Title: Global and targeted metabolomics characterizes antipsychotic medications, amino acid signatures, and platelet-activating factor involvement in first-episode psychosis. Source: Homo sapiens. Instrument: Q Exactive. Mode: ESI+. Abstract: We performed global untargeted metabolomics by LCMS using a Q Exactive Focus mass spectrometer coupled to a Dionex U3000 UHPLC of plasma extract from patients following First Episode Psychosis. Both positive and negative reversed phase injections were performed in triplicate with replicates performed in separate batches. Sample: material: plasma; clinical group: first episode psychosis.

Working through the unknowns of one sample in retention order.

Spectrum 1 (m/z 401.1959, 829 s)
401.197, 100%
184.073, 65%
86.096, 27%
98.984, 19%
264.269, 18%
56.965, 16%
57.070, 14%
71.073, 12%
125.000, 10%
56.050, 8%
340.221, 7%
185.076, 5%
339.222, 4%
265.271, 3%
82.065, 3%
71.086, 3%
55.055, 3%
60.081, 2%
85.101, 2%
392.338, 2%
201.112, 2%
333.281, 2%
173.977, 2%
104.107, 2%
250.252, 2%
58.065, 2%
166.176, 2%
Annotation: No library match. No formula scored well. Low-mass fragments fit 86.096 C5H12N+, 57.070 C4H9+, 56.050 C3H6N+.

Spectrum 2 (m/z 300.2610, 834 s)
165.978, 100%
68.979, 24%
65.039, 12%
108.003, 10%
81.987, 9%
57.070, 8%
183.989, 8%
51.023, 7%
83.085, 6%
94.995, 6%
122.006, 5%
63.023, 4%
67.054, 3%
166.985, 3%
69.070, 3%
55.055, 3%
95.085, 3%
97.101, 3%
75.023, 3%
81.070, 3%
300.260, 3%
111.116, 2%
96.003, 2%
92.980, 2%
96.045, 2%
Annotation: The ion is C18H35O3+. What was isolated is the M+1 isotope of that ion.

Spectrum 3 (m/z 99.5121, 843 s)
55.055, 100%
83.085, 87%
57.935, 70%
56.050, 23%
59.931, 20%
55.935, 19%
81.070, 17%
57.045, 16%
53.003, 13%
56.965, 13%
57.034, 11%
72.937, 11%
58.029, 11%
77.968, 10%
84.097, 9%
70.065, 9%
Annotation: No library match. No formula scored well.

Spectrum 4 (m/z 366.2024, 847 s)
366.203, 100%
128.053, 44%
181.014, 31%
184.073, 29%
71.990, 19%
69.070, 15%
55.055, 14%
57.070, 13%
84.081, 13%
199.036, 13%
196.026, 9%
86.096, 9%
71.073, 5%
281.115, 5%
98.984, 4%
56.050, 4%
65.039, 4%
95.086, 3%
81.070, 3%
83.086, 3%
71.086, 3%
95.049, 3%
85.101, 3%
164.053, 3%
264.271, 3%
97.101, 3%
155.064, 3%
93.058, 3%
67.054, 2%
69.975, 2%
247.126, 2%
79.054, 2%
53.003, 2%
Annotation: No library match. No formula scored well. Low-mass fragments fit 97.101 C7H13+, 95.086 C7H11+, 95.049 C6H7O+, 86.096 C5H12N+, 85.101 C6H13+, 84.081 C5H10N+, 83.086 C6H11+, 81.070 C6H9+, 71.086 C5H11+, 69.070 C5H9+, 67.054 C5H7+, 65.039 C5H5+, 57.070 C4H9+, 56.050 C3H6N+, 55.055 C4H7+.

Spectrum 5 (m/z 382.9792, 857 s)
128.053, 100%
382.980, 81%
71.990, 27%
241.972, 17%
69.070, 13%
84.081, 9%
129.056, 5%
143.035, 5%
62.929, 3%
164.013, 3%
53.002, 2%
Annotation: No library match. No formula scored well. Low-mass fragments fit 84.081 C5H10N+, 69.070 C5H9+.

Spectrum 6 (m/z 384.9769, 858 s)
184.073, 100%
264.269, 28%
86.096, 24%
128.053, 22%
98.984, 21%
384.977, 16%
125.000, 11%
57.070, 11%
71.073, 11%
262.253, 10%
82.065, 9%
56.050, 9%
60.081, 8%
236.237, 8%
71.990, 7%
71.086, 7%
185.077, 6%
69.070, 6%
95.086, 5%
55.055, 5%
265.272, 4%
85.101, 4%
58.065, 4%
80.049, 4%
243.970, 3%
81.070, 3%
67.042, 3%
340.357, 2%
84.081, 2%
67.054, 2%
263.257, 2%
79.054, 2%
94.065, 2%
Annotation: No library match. No formula scored well. Low-mass fragments fit 86.096 C5H12N+, 82.065 C5H8N+, 71.086 C5H11+, 69.070 C5H9+, 60.081 C3H10N+, 57.070 C4H9+, 56.050 C3H6N+.

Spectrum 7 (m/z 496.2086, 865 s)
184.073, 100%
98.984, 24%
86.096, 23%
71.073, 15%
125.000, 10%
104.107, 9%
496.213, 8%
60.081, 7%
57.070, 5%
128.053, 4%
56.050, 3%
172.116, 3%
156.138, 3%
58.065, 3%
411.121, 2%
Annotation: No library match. No formula scored well. Low-mass fragments fit 104.107 C5H14NO+, 86.096 C5H12N+, 60.081 C3H10N+.

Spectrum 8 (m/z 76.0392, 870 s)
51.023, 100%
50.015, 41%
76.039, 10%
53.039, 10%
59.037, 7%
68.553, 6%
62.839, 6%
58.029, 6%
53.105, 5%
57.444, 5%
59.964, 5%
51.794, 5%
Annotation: The ion is C2H6NO2+. Much of the strong signal is not assigned to this ion.

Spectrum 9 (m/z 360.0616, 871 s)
360.062, 100% [C20H14N3S2+ (precursor)]
224.040, 29% [C13H8N2S+•]
111.092, 26%
257.020, 25% [C13H9N2S2+]
193.170, 16%
90.034, 14% [C6H4N+]
63.023, 8% [C5H3+]
71.085, 6%
57.070, 6%
96.003, 6% [C5H4S+•]
134.006, 5% [C7H4NS+]
225.044, 4%
69.987, 4%
124.021, 4% [C6H6NS+]
106.994, 3%
179.060, 2% [C12H7N2+]
341.305, 2%
68.979, 2% [C3HS+]
140.049, 2% [C10H6N+]
69.070, 2%
258.022, 2%
65.039, 2% [C5H5+]
95.086, 1%
94.995, 1% [C5H3S+]
128.052, 1%
139.055, 1%
55.029, 1% [C2H3N2+]
112.095, 1%
166.066, 1% [C12H8N+]
109.101, 1%
83.085, 1%
55.054, 1%
196.023, 1%
98.985, 1%
71.990, 1%
108.003, 1%
Annotation: Ion C20H14N3S2+, likely [M+H]+ of C20H13N3S2; structure open. (p = 0.80)

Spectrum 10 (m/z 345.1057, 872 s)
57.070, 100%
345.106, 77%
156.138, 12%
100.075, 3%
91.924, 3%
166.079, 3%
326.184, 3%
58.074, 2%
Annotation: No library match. No formula scored well. Low-mass fragments fit 57.070 C4H9+.

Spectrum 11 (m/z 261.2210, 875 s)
261.222, 100% [C18H29O+ (precursor)]
243.211, 42% [C18H27+ (loss of H2O)]
91.054, 39% [C7H7+]
67.054, 36% [C5H7+]
79.054, 36% [C6H7+]
93.070, 35% [C7H9+]
81.070, 27% [C6H9+]
121.101, 17% [C9H13+]
51.023, 17% [C4H3+]
95.049, 14% [C6H7O+]
131.086, 14% [C10H11+]
107.085, 14% [C8H11+]
95.086, 13% [C7H11+]
163.148, 12% [C12H19+ (loss of C6H10O)]
65.039, 12% [C5H5+]
109.101, 11% [C8H13+]
220.167, 10%
69.070, 10% [C5H9+]
147.116, 9% [C11H15+]
55.054, 9% [C4H7+]
78.046, 8% [C6H6+•]
133.102, 8% [C10H13+]
257.835, 8%
53.039, 7% [C4H5+]
240.911, 7%
122.085, 7%
138.056, 7%
56.925, 6%
55.898, 6%
Annotation: A weak lead: FA 18:3, C18H30O2, [M+H-H2O]+. (p = 0.52)

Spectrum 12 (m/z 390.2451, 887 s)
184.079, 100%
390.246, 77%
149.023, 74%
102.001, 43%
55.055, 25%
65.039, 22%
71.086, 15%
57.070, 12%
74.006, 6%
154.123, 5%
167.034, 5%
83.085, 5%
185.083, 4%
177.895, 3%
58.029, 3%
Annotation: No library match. No formula scored well. Low-mass fragments fit 71.086 C5H11+, 65.039 C5H5+, 57.070 C4H9+, 55.055 C4H7+.

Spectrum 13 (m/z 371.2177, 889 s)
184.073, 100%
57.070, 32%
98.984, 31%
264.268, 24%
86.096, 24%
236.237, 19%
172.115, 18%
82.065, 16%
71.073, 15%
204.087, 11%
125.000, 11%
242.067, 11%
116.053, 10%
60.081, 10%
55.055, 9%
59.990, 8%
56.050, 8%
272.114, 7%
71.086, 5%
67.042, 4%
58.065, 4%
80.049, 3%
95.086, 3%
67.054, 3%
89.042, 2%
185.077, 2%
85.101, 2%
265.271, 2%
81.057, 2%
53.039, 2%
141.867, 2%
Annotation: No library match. No formula scored well. Low-mass fragments fit 86.096 C5H12N+, 82.065 C5H8N+, 60.081 C3H10N+, 57.070 C4H9+, 56.050 C3H6N+, 55.055 C4H7+.

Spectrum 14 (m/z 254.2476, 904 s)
95.049, 100% [C6H7O+]
51.023, 90% [C4H3+]
158.027, 75%
214.090, 74%
254.248, 48% [C16H32NO+ (precursor)]
141.000, 45%
53.039, 42% [C4H5+]
57.070, 40% [C4H9+]
50.016, 40% [C4H2+•]
55.055, 21% [C4H7+]
105.045, 21%
86.096, 20% [C5H12N+]
69.070, 18% [C5H9+]
77.039, 11% [C6H5+]
219.211, 11% [C16H27+ (loss of H2O + NH3)]
237.221, 11% [C16H29O+ (loss of NH3)]
53.003, 9% [C3HO+]
71.086, 9% [C5H11+]
81.070, 9% [C6H9+]
95.086, 5% [C7H11+]
83.086, 5% [C6H11+]
93.070, 5% [C7H9+]
81.034, 4% [C5H5O+]
163.147, 4%
149.133, 4%
225.099, 3%
109.101, 3%
86.074, 3%
91.054, 3%
125.096, 3%
67.054, 3%
97.065, 3%
97.101, 2%
79.054, 2%
138.016, 2%
55.018, 2%
Annotation: Ion formula probably C16H32NO+. (p = 0.70)

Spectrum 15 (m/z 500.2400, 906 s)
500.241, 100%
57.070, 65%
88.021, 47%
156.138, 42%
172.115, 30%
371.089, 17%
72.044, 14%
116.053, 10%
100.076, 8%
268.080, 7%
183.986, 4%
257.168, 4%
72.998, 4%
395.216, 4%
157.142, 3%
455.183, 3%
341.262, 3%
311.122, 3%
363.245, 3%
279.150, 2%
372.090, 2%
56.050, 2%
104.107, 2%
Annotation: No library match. No formula scored well. Low-mass fragments fit 156.138 C9H18NO+, 100.076 C5H10NO+, 72.044 C3H6NO+, 57.070 C4H9+.
